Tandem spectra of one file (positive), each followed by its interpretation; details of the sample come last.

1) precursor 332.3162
88.0781;0.120
105.0362;0.125
106.0674;0.088
118.0858;0.127 C5H12NO2+
122.0812;0.096 C4H12NO3+
149.0649;0.120
256.2591;0.108
284.2956;1.000 C18H38NO+ (CH4O2 lost)
285.2996;0.090
332.3141;0.169 C19H42NO3+ precursor
ID: Ion formula probably C19H42NO3+. This spectrum alone may not be enough to confirm it. Retention time: 385 s.
Structure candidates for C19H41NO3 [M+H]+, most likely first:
  CCCCCCCCCCCCCN(CCO)CCOCCO (in silico), p=0.11
  other, p=0.89

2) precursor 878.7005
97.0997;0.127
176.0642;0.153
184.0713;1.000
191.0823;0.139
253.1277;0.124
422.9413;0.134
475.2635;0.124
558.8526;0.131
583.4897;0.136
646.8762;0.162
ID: Ion formula probably C52H97NO7P+. Retention time: 477 s.

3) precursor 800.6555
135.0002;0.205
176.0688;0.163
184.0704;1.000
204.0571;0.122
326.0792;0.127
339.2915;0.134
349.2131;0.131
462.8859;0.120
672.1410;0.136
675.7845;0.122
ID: Ion formula probably C46H91NO7P+. This scan alone may not settle the call. Retention time: 487 s.

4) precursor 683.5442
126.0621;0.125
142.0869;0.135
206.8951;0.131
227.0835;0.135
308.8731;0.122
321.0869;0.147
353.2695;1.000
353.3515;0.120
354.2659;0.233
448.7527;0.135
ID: Ion formula probably C40H75O8+. This scan alone may not settle the call. Some main peaks are unassigned, so the spectrum may be mixed. Retention time: 497 s.

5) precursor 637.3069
337.0253;0.348
393.0869;0.411 C15H23O8P2+
394.0951;0.124 C15H24O8P2+•
469.1138;0.214
525.1815;0.390 C25H35O8P2+ (C8H16 lost)
526.1804;0.167
581.2441;1.000 C29H43O8P2+ (C4H8 lost)
582.2449;0.279
583.2487;0.197
637.3104;0.216 C33H51O8P2+ precursor
ID: Ion formula probably C33H51O8P2+. Retention time: 509 s.
Structure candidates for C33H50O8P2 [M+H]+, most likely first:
  CC(C)(C)c1ccc(OP2(=O)OCC3(CO2)COP(=O)(Oc2ccc(C(C)(C)C)cc2C(C)(C)C)OC3)c(C(C)(C)C)c1, p=0.47
  other, p=0.53

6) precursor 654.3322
337.0209;0.117
393.0898;0.224 C18H21NO5P2+•
525.1810;0.329 C25H35O8P2+ (C8H19N lost)
526.1827;0.157
581.2456;1.000 C29H43O8P2+ (C4H11N lost)
582.2452;0.402
583.2463;0.100
637.3057;0.825 C33H51O8P2+ (NH3 lost)
638.3081;0.469
639.3172;0.147
ID: Ion formula probably C33H54NO8P2+. This spectrum alone may not be enough to confirm it. Retention time: 509 s.

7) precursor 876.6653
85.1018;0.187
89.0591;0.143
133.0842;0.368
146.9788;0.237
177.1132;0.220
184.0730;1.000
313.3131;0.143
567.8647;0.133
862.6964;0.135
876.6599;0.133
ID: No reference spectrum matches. Formula: undetermined. Small ions: 89.0591 C4H9O2+, 85.1018 C6H13+. Retention time: 531 s.

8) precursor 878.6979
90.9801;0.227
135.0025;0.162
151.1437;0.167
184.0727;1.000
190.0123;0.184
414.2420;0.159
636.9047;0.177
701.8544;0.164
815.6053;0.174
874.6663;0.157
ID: Probably PC O-44:5, C52H96NO7P, as [M+H]+. Some main peaks are unassigned, so the spectrum may be mixed. Retention time: 542 s.

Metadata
Organism: Homo sapiens
MS platform: maXis
Method: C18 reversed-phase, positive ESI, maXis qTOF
Material: mouth rinse
Title: Cross Sectional CF Sputum Samples
MassIVE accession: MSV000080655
